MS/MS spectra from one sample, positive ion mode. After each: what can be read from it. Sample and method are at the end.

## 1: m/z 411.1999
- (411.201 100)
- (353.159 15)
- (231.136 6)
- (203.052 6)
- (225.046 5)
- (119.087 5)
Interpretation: Mass differences fit C6H12O6 to 231.136. Ion formula probably C19H32NaO8+. Observed at 2.9 min.

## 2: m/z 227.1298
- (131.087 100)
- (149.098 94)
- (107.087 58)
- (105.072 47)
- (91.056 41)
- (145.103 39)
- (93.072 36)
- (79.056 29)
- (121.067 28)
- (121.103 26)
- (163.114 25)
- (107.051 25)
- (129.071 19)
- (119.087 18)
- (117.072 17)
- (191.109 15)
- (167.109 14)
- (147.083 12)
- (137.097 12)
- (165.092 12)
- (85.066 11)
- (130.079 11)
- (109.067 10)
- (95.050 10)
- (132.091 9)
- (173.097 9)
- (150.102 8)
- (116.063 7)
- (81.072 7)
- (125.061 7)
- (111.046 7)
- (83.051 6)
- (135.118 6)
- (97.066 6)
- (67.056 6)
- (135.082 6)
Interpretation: Mass differences fit 2 H2O to 191.109, C2H4O2 to 167.109, CH2O2 + H2O to 163.114. Main product ions: 149.098 C10H13O+, 131.087 C10H11+, 107.087 C8H11+, 105.072 C8H9+. Tentatively 12-hydroxyjasmonic acid, O=C(O)CC1CCC(=O)C1CC=CCCO (C12H18O4, [M+H]+). Observed at 3.2 min.
Possible structures for C12H18O4 [M+H]+ (probability): 12-hydroxyjasmonic acid, O=C(O)CC1CCC(=O)C1CC=CCCO 0.54 | 4'-hydroxyjasmonic acid, CC(O)C=CCC1C(=O)CCC1CC(=O)O 0.07 | 8-hydroxyjasmonic acid, CCC=CC(O)C1C(=O)CCC1CC(=O)O 0.03 | something else 0.36

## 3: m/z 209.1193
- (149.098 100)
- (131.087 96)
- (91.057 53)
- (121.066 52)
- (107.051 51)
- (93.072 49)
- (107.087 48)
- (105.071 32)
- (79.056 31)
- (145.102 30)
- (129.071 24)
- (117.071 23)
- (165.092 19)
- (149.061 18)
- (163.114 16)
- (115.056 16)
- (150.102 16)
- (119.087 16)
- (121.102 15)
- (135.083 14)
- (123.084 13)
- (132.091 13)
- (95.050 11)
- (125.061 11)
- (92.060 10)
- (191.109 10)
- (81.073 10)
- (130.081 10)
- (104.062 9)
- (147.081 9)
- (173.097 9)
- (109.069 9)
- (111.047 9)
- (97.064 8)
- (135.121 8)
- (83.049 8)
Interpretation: Mass differences fit H2O to 191.109, CH2O2 to 163.114, C2H4O2 to 149.098, CH2O2 + H2O to 145.102. Peaks explained: 149.098 C10H13O+, 131.087 C10H11+, 91.057 C7H7+. C12H17O3+; most likely C12H16O3 as [M+H]+. No structure assigned. Observed at 3.2 min.

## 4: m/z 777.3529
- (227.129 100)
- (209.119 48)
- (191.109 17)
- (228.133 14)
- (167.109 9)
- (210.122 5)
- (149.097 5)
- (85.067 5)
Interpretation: Main product ions: 227.129 C12H19O4+, 209.119 C12H17O3+, 191.109 C12H15O2+, 167.109 C10H15O2+, 149.097 C10H13O+, 85.067 C5H9O+. Ion formula probably C36H57O18+. Observed at 3.2 min.
Possible structures for C18H28O9 [2M+H]+ (probability): 12:4+3O fatty acyl hexoside, O=C(O)CC1CCC(=O)C1CC=CCCOC1OC(CO)C(O)C(O)C1O 0.30 | CC=CC(CC1C(=O)CCC1CC(=O)O)OC1OC(CO)C(O)C(O)C1O 0.08 | something else 0.62

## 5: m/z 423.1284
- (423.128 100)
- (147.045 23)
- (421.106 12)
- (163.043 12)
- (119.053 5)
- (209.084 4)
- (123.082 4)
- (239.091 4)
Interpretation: Tentatively Regaloside A, O=C(C=Cc1ccc(O)cc1)OCC(O)COC1OC(CO)C(O)C(O)C1O or a related isomer (C18H24O10, [M+Na]+). This scan alone may not settle the call. Observed at 3.5 min.
Possible structures for C18H24O10 [M+Na]+ (probability): Regaloside A, O=C(C=Cc1ccc(O)cc1)OCC(O)COC1OC(CO)C(O)C(O)C1O 0.12 | Regaloside H, O=C(C=Cc1ccc(O)cc1)OC(CO)COC1OC(CO)C(O)C(O)C1O 0.05 | Regaloside D, O=C(C=Cc1ccc(O)cc1)OCC(CO)OC1OC(CO)C(O)C(O)C1O 0.04 | something else 0.79

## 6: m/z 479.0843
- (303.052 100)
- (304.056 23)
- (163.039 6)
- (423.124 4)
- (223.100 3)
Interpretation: Mass differences fit C6H8O6 to 303.052. Main product ions: 303.052 C15H11O7+, 163.039 C9H7O3+. Tentatively Quercetin-3-O-glucuronide, O=C(O)C1OC(Oc2c(-c3ccc(O)c(O)c3)oc3cc(O)cc(O)c3c2=O)C(O)C(O)C1O or a related isomer (C21H18O13, [M+H]+). Likely class: Flavonoids. Observed at 3.6 min.
Possible structures for C21H18O13 [M+H]+ (probability): Quercetin-3-O-glucuronide, O=C(O)C1OC(Oc2c(-c3ccc(O)c(O)c3)oc3cc(O)cc(O)c3c2=O)C(O)C(O)C1O 0.10 | Quercetin 7-glucuronide, O=C(O)C1OC(Oc2cc(O)c3c(=O)c(O)c(-c4ccc(O)c(O)c4)oc3c2)C(O)C(O)C1O 0.04 | something else 0.86

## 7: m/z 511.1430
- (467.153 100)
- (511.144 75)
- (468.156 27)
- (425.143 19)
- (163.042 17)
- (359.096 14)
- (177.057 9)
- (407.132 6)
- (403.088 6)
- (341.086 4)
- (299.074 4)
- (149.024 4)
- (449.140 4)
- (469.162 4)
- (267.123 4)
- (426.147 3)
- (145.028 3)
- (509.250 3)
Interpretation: Mass differences fit CO2 to 467.153, C3H2O3 to 425.143. Ion formula probably C23H27O13+. This scan alone may not settle the call. Observed at 3.7 min.

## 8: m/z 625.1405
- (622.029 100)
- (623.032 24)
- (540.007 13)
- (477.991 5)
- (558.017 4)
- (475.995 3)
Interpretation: Ion formula probably C27H29O17+. This scan alone may not settle the call. Much of the strong signal is not assigned to this ion. Observed at 3.7 min.

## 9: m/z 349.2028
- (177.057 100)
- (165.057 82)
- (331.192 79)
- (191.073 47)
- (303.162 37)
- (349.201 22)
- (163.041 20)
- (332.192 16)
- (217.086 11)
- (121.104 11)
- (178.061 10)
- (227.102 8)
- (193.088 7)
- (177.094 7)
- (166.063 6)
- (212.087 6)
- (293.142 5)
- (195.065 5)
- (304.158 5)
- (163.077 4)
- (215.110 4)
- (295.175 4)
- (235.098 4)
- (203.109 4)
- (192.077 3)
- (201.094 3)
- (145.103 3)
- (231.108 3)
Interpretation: Mass differences fit H2O to 331.192, C2H6O to 303.162. Peaks explained: 331.192 C20H27O4+, 191.073 C11H11O3+, 177.057 C10H9O3+, 165.057 C9H9O3+. C20H29O5+; most likely C20H28O5 as [M+H]+. No structure assigned. Observed at 3.9 min.

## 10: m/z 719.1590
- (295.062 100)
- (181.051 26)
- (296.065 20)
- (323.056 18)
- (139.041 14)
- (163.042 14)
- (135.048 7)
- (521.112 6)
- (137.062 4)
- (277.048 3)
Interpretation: Main product ions: 295.062 C17H11O5+, 181.051 C9H9O4+, 163.042 C9H7O3+, 139.041 C7H7O3+. Ion formula probably C36H31O16+. Observed at 4.0 min.
Possible structures for C36H30O16 [M+H]+ (probability): Rabdosiin, O=C(OC(Cc1ccc(O)c(O)c1)C(=O)O)C1=Cc2cc(O)c(O)cc2C(c2ccc(O)c(O)c2)C1C(=O)OC(Cc1ccc(O)c(O)c1)C(=O)O 0.17 | Salvianolic acid B, O=C(C=Cc1ccc(O)c2c1C(C(=O)OC(Cc1ccc(O)c(O)c1)C(=O)O)C(c1ccc(O)c(O)c1)O2)OC(Cc1ccc(O)c(O)c1)C(=O)O 0.04 | O=C(OC(Cc1ccc(O)c(O)c1)C(=O)O)C1=Cc2ccc(O)c(O)c2C(c2ccc(O)c(O)c2)C1C(=O)OC(Cc1ccc(O)c(O)c1)C(=O)O 0.03 | something else 0.76

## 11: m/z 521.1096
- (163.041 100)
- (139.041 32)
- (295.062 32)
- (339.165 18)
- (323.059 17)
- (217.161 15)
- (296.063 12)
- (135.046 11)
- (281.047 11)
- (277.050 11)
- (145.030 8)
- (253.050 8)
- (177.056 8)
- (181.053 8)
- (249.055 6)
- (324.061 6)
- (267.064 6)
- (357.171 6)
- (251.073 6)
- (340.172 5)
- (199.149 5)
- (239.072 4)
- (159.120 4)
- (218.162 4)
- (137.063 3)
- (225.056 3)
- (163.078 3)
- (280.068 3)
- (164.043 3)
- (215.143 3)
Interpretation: Fragments: 163.041 C9H7O3+, 139.041 C7H7O3+. C27H21O11+; most likely C27H20O11 as [M+H]+. No structure assigned. Observed at 4.0 min.
Possible structures for C27H22O12 [M+H-H2O]+ (probability): Lithospermic acid, O=C(C=Cc1ccc(O)c2c1C(C(=O)O)C(c1ccc(O)c(O)c1)O2)OC(Cc1ccc(O)c(O)c1)C(=O)O 0.09 | O=C(O)C=Cc1ccc(O)c2c1C(C(=O)OC(Cc1ccc(O)c(O)c1)C(=O)O)C(c1ccc(O)c(O)c1)O2 0.08 | something else 0.83

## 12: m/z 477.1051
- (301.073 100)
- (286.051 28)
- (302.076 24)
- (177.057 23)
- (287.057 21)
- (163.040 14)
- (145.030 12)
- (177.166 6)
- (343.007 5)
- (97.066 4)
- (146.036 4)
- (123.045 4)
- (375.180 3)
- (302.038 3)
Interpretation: Mass differences fit C6H8O6 to 301.073. Fragment formulas: 301.073 C16H13O6+, 287.057 C15H11O6+, 177.057 C10H9O3+. Tentatively Diosmetin 7-glucuronide, COc1ccc(-c2cc(=O)c3c(O)cc(OC4OC(C(=O)O)C(O)C(O)C4O)cc3o2)cc1O or a related isomer (C22H20O12, [M+H]+). Likely class: Flavonoids. Observed at 4.2 min.

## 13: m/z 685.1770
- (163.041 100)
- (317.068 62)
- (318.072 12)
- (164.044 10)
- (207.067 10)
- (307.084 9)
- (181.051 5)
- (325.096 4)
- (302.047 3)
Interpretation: Ion formula probably C33H33O16+. Likely class: Flavonoids. This scan alone may not settle the call. Observed at 4.4 min.

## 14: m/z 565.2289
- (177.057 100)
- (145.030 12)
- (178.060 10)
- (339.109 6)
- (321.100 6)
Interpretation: Fragments: 339.109 C16H19O8+, 321.100 C16H17O7+, 177.057 C10H9O3+, 145.030 C9H5O2+. C28H37O12+; most likely C28H36O12 as [M+H]+. No structure assigned. Observed at 4.5 min.
Possible structures for C28H36O12 [M+H]+ (probability): COc1cc(C=CC(=O)OCC2OC(OCCC=CCC3C(=O)CCC3CC(=O)O)C(O)C(O)C2O)ccc1O 0.48 | something else 0.52

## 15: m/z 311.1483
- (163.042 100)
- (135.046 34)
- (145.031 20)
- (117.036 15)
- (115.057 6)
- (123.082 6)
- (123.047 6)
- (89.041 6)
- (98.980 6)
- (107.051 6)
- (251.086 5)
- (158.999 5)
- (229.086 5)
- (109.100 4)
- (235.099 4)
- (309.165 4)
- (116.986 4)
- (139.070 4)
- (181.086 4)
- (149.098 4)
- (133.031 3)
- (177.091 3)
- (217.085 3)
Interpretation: Ion formula probably C16H23O6+. This scan alone may not settle the call. Observed at 4.8 min.

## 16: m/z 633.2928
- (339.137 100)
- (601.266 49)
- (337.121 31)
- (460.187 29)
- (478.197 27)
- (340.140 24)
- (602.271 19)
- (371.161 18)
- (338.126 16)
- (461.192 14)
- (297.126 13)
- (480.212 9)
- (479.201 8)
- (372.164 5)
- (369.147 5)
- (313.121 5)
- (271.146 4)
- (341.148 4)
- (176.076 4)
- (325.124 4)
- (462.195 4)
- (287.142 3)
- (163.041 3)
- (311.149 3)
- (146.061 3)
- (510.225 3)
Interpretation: Mass differences fit CH4O to 601.266. Fragments: 478.197 C26H28N3O6+, 460.187 C26H26N3O5+. Tentatively C=CC1=C(C)C(Cc2[nH]c(C3c4[nH]c(CC5NC(=O)C(C)=C5CCO)c(C)c4C(=O)C3C(=O)OC)c(CCC(=O)O)c2C)NC1=O (C34H40N4O8, [M+H]+). Observed at 4.9 min.
Possible structures for C34H40N4O8 [M+H]+ (probability): C=CC1=C(C)C(Cc2[nH]c(C3c4[nH]c(CC5NC(=O)C(C)=C5CCO)c(C)c4C(=O)C3C(=O)OC)c(CCC(=O)O)c2C)NC1=O 0.64 | something else 0.36

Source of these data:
Source given for the study: food metagenome
MS platform: maXis
Method: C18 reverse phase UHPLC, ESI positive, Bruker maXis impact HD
Material: not entered
Data set: GFOP - Food - Beverage - Data set 1
Repository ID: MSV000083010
